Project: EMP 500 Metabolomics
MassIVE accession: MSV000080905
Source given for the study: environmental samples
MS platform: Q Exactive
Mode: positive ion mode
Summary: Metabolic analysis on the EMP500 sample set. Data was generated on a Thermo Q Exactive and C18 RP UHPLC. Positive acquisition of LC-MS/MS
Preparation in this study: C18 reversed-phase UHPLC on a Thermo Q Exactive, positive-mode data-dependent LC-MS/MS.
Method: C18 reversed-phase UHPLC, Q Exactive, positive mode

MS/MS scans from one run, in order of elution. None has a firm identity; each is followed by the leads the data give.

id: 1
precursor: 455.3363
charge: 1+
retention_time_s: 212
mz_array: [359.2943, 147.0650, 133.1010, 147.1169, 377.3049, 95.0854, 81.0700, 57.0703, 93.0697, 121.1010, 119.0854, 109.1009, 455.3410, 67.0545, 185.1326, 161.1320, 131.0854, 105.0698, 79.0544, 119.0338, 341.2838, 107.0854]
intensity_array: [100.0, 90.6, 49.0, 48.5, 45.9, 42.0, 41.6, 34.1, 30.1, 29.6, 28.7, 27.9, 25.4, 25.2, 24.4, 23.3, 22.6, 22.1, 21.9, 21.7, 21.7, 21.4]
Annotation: Candidate ion formulas, none certain: C26H47O6+, score 0.86. Top candidate: [M+H]+ of C26H46O6. Assuming C26H47O6+: peaks explained: 377.3049 C24H41O3+, 359.2943 C24H39O2+, 341.2838 C24H37O+, 185.1326 C14H17+, 161.1320 C12H17+, 147.1169 C11H15+, 147.0650 C6H11O4+, 133.1010 C10H13+, 131.0854 C10H11+, 121.1010 C9H13+, 119.0854 C9H11+, 119.0338 C4H7O4+, 109.1009 C8H13+, 107.0854 C8H11+, 105.0698 C8H9+, 95.0854 C7H11+, 93.0697 C7H9+, 81.0700 C6H9+, 79.0544 C6H7+, 67.0545 C5H7+, 57.0703 C4H9+. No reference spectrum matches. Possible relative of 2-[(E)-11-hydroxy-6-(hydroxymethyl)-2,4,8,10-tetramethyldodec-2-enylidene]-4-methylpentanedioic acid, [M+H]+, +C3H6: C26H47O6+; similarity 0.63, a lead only.

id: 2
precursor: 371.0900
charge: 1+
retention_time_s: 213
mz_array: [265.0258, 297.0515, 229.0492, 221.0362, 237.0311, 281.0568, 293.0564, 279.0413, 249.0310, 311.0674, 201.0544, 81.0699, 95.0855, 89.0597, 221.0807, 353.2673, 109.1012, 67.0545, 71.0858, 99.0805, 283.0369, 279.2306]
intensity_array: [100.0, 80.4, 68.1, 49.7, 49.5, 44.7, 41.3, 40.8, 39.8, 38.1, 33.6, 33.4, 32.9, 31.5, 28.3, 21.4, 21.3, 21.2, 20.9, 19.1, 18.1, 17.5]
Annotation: Fragments with one fitting formula: 109.1012 C8H13+, 99.0805 C6H11O+, 95.0855 C7H11+, 89.0597 C4H9O2+, 81.0699 C6H9+, 71.0858 C5H11+, 67.0545 C5H7+. Possible markers: 89.0597 (polyethylene glycol unit). Candidate ion formulas, none certain: C21H16NaO5+, score 0.45. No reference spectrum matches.

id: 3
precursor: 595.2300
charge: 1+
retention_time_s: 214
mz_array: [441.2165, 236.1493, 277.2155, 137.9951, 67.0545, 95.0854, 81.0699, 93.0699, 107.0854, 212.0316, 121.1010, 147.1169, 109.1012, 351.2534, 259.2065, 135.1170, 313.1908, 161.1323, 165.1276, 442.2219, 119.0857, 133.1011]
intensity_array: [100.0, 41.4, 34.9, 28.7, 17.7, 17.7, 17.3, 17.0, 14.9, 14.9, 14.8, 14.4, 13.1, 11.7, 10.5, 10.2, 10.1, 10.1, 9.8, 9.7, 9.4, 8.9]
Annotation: Fragments with one fitting formula: 165.1276 C11H17O+, 161.1323 C12H17+, 147.1169 C11H15+, 135.1170 C10H15+, 133.1011 C10H13+, 121.1010 C9H13+, 119.0857 C9H11+, 109.1012 C8H13+, 107.0854 C8H11+, 95.0854 C7H11+, 93.0699 C7H9+, 81.0699 C6H9+, 67.0545 C5H7+. No formula scored well. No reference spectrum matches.

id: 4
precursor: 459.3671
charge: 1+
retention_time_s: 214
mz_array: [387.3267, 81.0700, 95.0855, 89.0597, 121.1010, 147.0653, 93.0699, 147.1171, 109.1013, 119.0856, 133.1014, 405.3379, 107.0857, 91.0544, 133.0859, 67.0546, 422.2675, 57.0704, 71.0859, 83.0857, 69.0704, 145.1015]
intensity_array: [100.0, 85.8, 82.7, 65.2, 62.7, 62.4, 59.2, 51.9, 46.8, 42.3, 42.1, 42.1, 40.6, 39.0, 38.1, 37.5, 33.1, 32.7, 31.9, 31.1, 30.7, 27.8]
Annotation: A weak lead: FA 26:1;O4, C26H50O6, [M+H]+. Confidence 0.55.
Annotated peaks: m/z 405.3379 C26H45O3+ (loss of 3 H2O); m/z 387.3267 C26H43O2+ (loss of H8O4); m/z 147.1171 C11H15+; m/z 147.0653 C6H11O4+; m/z 145.1015 C11H13+; m/z 133.1014 C10H13+; m/z 121.1010 C9H13+; m/z 119.0856 C9H11+; m/z 109.1013 C8H13+; m/z 107.0857 C8H11+; m/z 95.0855 C7H11+; m/z 93.0699 C7H9+; m/z 91.0544 C7H7+; m/z 83.0857 C6H11+; m/z 81.0700 C6H9+; m/z 71.0859 C5H11+; m/z 69.0704 C5H9+; m/z 67.0546 C5H7+; m/z 57.0704 C4H9+

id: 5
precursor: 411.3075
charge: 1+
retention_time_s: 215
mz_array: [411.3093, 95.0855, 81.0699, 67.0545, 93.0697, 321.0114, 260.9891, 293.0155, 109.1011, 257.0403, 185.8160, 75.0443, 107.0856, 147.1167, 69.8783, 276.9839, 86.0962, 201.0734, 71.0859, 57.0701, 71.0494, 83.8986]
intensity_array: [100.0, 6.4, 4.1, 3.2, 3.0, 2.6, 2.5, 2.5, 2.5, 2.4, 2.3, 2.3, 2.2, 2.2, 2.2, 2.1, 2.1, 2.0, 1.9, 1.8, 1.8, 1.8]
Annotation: Fragments with one fitting formula: 147.1167 C11H15+, 109.1011 C8H13+, 107.0856 C8H11+, 95.0855 C7H11+, 93.0697 C7H9+, 86.0962 C5H12N+, 81.0699 C6H9+, 75.0443 C3H7O2+, 71.0859 C5H11+, 71.0494 C4H7O+, 67.0545 C5H7+, 57.0701 C4H9+. Possible markers: 86.0962 (leucine or isoleucine immonium). No formula scored well. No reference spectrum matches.

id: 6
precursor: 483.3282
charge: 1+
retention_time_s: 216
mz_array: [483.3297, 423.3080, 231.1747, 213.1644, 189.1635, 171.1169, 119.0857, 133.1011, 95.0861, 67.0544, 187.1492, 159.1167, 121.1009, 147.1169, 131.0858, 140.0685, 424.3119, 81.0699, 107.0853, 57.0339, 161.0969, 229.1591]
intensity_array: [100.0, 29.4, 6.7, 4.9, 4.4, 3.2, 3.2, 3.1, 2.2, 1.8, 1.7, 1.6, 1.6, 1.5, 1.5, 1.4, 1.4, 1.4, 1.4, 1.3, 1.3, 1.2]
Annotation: Neutral losses: C2H4O2 to 423.3080. Fragments with one fitting formula: 171.1169 C13H15+, 159.1167 C12H15+, 147.1169 C11H15+, 133.1011 C10H13+, 131.0858 C10H11+, 121.1009 C9H13+, 119.0857 C9H11+, 95.0861 C7H11+, 67.0544 C5H7+. Candidate ion formulas, none certain: C27H47O7+, score 0.16. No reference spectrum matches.

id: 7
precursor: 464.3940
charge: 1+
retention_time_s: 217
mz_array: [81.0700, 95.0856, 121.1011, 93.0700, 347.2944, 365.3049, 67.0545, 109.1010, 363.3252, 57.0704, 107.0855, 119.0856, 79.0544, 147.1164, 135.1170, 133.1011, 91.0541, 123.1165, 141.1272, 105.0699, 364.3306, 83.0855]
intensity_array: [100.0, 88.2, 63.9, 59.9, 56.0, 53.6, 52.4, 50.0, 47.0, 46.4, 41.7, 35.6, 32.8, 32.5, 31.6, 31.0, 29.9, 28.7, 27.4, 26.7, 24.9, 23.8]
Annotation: Candidate ion formulas, none certain: C25H54NO6+, score 0.82. Top candidate: [M+NH4]+ of C25H50O6. Assuming C25H54NO6+: main product ions: 365.3049 C23H41O3+, 363.3252 C24H43O2+, 347.2944 C23H39O2+, 147.1164 C11H15+, 141.1272 C9H17O+, 135.1170 C10H15+, 133.1011 C10H13+, 123.1165 C9H15+, 121.1011 C9H13+, 119.0856 C9H11+, 109.1010 C8H13+, 107.0855 C8H11+, 105.0699 C8H9+, 95.0856 C7H11+, 93.0700 C7H9+, 91.0541 C7H7+, 83.0855 C6H11+, 81.0700 C6H9+, 79.0544 C6H7+, 67.0545 C5H7+, 57.0704 C4H9+. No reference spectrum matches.

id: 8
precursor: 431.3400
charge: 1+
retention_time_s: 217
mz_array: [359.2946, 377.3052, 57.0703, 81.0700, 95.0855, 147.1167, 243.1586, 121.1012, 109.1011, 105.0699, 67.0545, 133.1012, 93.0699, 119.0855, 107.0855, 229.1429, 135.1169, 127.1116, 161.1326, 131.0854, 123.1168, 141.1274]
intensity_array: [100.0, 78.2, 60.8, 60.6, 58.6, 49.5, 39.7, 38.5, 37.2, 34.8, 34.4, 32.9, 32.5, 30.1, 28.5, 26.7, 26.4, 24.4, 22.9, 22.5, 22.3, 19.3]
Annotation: Fragments with one fitting formula: 161.1326 C12H17+, 147.1167 C11H15+, 141.1274 C9H17O+, 135.1169 C10H15+, 133.1012 C10H13+, 131.0854 C10H11+, 123.1168 C9H15+, 121.1012 C9H13+, 119.0855 C9H11+, 109.1011 C8H13+, 107.0855 C8H11+, 105.0699 C8H9+, 95.0855 C7H11+, 93.0699 C7H9+, 81.0700 C6H9+, 67.0545 C5H7+, 57.0703 C4H9+. No formula scored well. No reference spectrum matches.

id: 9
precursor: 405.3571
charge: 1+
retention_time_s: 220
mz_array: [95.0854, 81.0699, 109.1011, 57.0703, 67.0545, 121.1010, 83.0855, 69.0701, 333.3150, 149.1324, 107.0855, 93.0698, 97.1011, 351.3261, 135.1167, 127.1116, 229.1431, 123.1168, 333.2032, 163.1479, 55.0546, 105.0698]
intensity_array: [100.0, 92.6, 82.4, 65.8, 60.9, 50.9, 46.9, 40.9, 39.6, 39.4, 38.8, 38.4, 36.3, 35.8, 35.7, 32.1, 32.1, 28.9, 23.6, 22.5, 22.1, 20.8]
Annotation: Neutral losses: 3 H2O to 351.3261. Candidate ion formulas, none certain: C23H49O5+, score 0.56. Top candidate: [M+H]+ of C23H48O5. Assuming C23H49O5+: assigned ions: 351.3261 C23H43O2+, 333.3150 C23H41O+, 163.1479 C12H19+, 149.1324 C11H17+, 135.1167 C10H15+, 127.1116 C8H15O+, 123.1168 C9H15+, 121.1010 C9H13+, 109.1011 C8H13+, 107.0855 C8H11+, 105.0698 C8H9+, 97.1011 C7H13+, 95.0854 C7H11+, 93.0698 C7H9+, 83.0855 C6H11+, 81.0699 C6H9+, 69.0701 C5H9+, 67.0545 C5H7+, 57.0703 C4H9+, 55.0546 C4H7+. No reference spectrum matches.

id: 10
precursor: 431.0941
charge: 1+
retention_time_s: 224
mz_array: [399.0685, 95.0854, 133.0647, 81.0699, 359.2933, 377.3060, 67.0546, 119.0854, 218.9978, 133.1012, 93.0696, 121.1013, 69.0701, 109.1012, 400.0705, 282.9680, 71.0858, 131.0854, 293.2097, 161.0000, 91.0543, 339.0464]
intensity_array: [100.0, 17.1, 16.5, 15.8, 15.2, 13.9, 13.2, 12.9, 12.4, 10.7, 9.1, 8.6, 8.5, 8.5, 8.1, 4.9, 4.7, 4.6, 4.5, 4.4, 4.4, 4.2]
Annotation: Best ion formula, uncertain: C19H20NaO10+. Confidence 0.82.
Annotated peaks: m/z 399.0685 C18H16NaO9+ (loss of CH4O); m/z 339.0464 C16H12NaO7+ (loss of C3H8O3); m/z 133.1012 C10H13+; m/z 133.0647 C9H9O+; m/z 131.0854 C10H11+; m/z 121.1013 C9H13+; m/z 119.0854 C9H11+; m/z 109.1012 C8H13+; m/z 95.0854 C7H11+; m/z 93.0696 C7H9+; m/z 91.0543 C7H7+; m/z 81.0699 C6H9+; m/z 71.0858 C5H11+; m/z 69.0701 C5H9+; m/z 67.0546 C5H7+

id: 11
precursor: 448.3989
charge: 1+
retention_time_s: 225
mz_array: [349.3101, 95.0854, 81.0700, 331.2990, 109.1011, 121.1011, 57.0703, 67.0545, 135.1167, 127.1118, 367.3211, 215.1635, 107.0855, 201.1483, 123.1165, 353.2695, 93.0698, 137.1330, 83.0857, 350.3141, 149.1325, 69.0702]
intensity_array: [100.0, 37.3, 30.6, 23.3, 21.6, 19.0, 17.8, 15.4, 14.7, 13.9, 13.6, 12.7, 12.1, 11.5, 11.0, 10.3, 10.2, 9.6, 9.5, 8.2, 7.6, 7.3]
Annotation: Candidate ion formulas, none certain: C25H54NO5+, score 0.83. Top candidate: [M+NH4]+ of C25H50O5. Assuming C25H54NO5+: peaks explained: 367.3211 C23H43O3+, 349.3101 C23H41O2+, 331.2990 C23H39O+, 215.1635 C12H23O3+, 201.1483 C11H21O3+, 149.1325 C11H17+, 137.1330 C10H17+, 135.1167 C10H15+, 127.1118 C8H15O+, 123.1165 C9H15+, 121.1011 C9H13+, 109.1011 C8H13+, 107.0855 C8H11+, 95.0854 C7H11+, 93.0698 C7H9+, 83.0857 C6H11+, 81.0700 C6H9+, 69.0702 C5H9+, 67.0545 C5H7+, 57.0703 C4H9+. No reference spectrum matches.

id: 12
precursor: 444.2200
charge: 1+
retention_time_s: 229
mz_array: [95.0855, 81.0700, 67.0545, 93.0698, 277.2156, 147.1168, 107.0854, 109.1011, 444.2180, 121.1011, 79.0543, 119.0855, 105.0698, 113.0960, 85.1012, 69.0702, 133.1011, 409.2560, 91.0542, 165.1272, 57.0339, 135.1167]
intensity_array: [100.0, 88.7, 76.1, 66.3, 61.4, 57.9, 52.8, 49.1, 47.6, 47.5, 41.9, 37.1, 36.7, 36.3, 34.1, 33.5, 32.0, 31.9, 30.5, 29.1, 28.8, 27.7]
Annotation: Fragments with one fitting formula: 147.1168 C11H15+, 135.1167 C10H15+, 133.1011 C10H13+, 121.1011 C9H13+, 119.0855 C9H11+, 109.1011 C8H13+, 107.0854 C8H11+, 105.0698 C8H9+, 95.0855 C7H11+, 93.0698 C7H9+, 91.0542 C7H7+, 85.1012 C6H13+, 81.0700 C6H9+, 79.0543 C6H7+, 69.0702 C5H9+, 67.0545 C5H7+, 57.0339 C3H5O+. Possible markers: 91.0542 (benzyl or tropylium). Candidate ion formulas, none certain: C21H34NO9+, score 0.24. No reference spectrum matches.

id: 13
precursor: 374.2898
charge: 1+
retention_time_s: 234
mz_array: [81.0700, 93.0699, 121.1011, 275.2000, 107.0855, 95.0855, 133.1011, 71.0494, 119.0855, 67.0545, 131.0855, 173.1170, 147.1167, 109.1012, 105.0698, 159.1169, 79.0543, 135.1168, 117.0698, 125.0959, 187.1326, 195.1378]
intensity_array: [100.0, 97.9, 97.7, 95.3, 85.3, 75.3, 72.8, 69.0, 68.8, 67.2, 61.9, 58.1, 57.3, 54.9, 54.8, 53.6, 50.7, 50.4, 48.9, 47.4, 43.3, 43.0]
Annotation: C20H40NO5+; most likely C20H36O5 as [M+NH4]+. No structure assigned. Confidence 0.86.
Annotated peaks: m/z 275.2000 C18H27O2+ (loss of C2H13NO3); m/z 195.1378 C12H19O2+ (loss of C8H21NO3); m/z 187.1326 C10H19O3+ (loss of C10H21NO2); m/z 173.1170 C9H17O3+; m/z 159.1169 C12H15+; m/z 147.1167 C11H15+; m/z 135.1168 C10H15+; m/z 133.1011 C10H13+; m/z 131.0855 C10H11+; m/z 125.0959 C8H13O+; m/z 121.1011 C9H13+; m/z 119.0855 C9H11+; m/z 117.0698 C9H9+; m/z 109.1012 C8H13+; m/z 107.0855 C8H11+; m/z 105.0698 C8H9+; m/z 95.0855 C7H11+; m/z 93.0699 C7H9+; m/z 81.0700 C6H9+; m/z 79.0543 C6H7+; m/z 71.0494 C4H7O+; m/z 67.0545 C5H7+

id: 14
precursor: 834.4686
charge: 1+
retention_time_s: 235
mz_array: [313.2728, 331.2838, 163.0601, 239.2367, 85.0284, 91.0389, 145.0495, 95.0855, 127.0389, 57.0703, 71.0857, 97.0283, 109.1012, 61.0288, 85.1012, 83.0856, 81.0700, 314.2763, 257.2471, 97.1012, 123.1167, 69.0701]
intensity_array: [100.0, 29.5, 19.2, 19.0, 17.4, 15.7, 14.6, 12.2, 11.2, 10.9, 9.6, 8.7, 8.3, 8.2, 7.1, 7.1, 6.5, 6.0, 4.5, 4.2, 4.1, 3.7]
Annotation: C37H72NO19+; most likely C37H68O19 as [M+NH4]+. No structure assigned. Likely class: Glycerolipids. Confidence 0.86.
Annotated peaks: m/z 331.2838 C19H39O4+; m/z 313.2728 C19H37O3+; m/z 257.2471 C16H33O2+; m/z 239.2367 C16H31O+; m/z 163.0601 C6H11O5+; m/z 145.0495 C6H9O4+; m/z 127.0389 C6H7O3+; m/z 123.1167 C9H15+; m/z 109.1012 C8H13+; m/z 97.1012 C7H13+; m/z 97.0283 C5H5O2+; m/z 95.0855 C7H11+; m/z 91.0389 C3H7O3+; m/z 85.1012 C6H13+; m/z 85.0284 C4H5O2+; m/z 83.0856 C6H11+; m/z 81.0700 C6H9+; m/z 71.0857 C5H11+; m/z 61.0288 C2H5O2+; m/z 57.0703 C4H9+

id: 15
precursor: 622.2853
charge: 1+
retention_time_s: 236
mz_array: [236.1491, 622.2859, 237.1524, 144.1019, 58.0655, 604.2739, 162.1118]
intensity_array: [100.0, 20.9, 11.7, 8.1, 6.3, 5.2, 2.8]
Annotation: Candidate ion formulas, none certain: C31H44NO12+, score 0.72; C26H49NNaO12S+, score 0.13. Top candidate: [M+H]+ of C31H43NO12. Assuming C31H44NO12+: main product ions: 604.2739 C31H42NO11+, 236.1491 C10H22NO5+, 144.1019 C7H14NO2+, 58.0655 C3H8N+. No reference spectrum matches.

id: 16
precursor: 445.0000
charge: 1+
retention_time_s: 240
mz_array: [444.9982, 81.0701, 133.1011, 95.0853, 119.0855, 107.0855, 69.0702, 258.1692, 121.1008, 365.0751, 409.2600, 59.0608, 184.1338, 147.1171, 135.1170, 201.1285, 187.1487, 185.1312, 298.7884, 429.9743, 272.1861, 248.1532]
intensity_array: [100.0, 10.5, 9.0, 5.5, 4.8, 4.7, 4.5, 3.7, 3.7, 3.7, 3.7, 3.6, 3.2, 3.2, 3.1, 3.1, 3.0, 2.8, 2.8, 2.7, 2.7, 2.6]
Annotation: Fragments with one fitting formula: 147.1171 C11H15+, 135.1170 C10H15+, 133.1011 C10H13+, 121.1008 C9H13+, 119.0855 C9H11+, 107.0855 C8H11+, 95.0853 C7H11+, 81.0701 C6H9+, 69.0702 C5H9+, 59.0608 C2H7N2+. No formula scored well. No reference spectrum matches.

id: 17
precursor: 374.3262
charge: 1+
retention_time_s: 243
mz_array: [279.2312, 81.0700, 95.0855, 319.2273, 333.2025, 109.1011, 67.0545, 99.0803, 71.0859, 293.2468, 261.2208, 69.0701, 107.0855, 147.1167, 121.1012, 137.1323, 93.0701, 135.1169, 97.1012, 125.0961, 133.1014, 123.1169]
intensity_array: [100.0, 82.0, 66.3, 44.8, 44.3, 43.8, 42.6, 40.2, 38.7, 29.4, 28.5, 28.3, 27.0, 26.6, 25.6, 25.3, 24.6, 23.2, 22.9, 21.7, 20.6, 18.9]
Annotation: C21H44NO4+; most likely C21H40O4 as [M+NH4]+. No structure assigned. Confidence 0.87.
Annotated peaks: m/z 293.2468 C19H33O2+ (loss of C2H11NO2); m/z 279.2312 C18H31O2+ (loss of C3H13NO2); m/z 261.2208 C18H29O+ (loss of C3H15NO3); m/z 147.1167 C11H15+; m/z 137.1323 C10H17+; m/z 135.1169 C10H15+; m/z 133.1014 C10H13+; m/z 125.0961 C8H13O+; m/z 123.1169 C9H15+; m/z 121.1012 C9H13+; m/z 109.1011 C8H13+; m/z 107.0855 C8H11+; m/z 99.0803 C6H11O+; m/z 97.1012 C7H13+; m/z 95.0855 C7H11+; m/z 93.0701 C7H9+; m/z 81.0700 C6H9+; m/z 71.0859 C5H11+; m/z 69.0701 C5H9+; m/z 67.0545 C5H7+

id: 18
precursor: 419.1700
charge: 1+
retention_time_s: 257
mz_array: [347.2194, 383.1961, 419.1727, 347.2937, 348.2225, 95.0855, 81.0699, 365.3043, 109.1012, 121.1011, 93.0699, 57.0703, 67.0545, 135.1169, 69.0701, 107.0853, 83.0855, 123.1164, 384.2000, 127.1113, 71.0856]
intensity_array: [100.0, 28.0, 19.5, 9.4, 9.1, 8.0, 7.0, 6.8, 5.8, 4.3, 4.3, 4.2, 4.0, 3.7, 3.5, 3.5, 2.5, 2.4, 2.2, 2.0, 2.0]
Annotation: Fragments with one fitting formula: 109.1012 C8H13+, 95.0855 C7H11+, 81.0699 C6H9+. No formula scored well. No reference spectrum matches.

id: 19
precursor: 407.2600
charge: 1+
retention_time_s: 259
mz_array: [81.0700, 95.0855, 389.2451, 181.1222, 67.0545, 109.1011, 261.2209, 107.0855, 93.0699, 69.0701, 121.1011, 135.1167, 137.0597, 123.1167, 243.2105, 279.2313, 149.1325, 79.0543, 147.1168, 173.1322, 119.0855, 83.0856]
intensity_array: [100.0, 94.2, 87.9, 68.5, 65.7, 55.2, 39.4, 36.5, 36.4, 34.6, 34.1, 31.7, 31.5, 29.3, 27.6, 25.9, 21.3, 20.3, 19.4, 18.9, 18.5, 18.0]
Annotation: Fragments with one fitting formula: 173.1322 C13H17+, 149.1325 C11H17+, 147.1168 C11H15+, 135.1167 C10H15+, 123.1167 C9H15+, 121.1011 C9H13+, 119.0855 C9H11+, 109.1011 C8H13+, 107.0855 C8H11+, 95.0855 C7H11+, 93.0699 C7H9+, 83.0856 C6H11+, 81.0700 C6H9+, 79.0543 C6H7+, 69.0701 C5H9+, 67.0545 C5H7+. No formula scored well. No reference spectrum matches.

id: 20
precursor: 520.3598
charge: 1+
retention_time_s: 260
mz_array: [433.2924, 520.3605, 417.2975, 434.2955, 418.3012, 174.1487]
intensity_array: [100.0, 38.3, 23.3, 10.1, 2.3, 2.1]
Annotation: Best ion formula, uncertain: C30H50NO6+. A better scan would help confirm this. Confidence 0.74.
Annotated peaks: m/z 520.3605 precursor; m/z 433.2924 C26H41O5+ (loss of C4H9NO); m/z 417.2975 C26H41O4+ (loss of C4H9NO2)

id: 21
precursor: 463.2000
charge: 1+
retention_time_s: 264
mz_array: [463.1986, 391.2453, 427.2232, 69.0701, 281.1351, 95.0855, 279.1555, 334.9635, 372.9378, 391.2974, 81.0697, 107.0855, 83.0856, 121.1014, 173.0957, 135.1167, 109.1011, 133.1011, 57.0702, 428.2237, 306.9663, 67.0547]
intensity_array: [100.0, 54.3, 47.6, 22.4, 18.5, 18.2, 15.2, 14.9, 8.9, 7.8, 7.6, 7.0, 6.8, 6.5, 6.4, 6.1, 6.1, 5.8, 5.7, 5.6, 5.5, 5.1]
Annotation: Neutral losses: HCl to 427.2232. Fragments with one fitting formula: 135.1167 C10H15+, 133.1011 C10H13+, 121.1014 C9H13+, 109.1011 C8H13+, 107.0855 C8H11+, 95.0855 C7H11+, 83.0856 C6H11+, 81.0697 C6H9+, 69.0701 C5H9+, 67.0547 C5H7+, 57.0702 C4H9+. No formula scored well. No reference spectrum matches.

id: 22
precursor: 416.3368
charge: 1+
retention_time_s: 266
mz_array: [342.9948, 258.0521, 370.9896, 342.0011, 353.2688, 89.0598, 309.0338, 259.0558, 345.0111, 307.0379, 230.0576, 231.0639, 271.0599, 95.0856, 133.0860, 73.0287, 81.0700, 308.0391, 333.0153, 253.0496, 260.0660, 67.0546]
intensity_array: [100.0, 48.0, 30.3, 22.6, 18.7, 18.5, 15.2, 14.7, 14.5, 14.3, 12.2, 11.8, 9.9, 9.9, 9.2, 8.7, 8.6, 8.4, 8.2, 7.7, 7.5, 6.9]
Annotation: Best ion formula, uncertain: C23H46NO5+. A better scan would help confirm this. Some main peaks are unassigned, so the spectrum may be mixed.
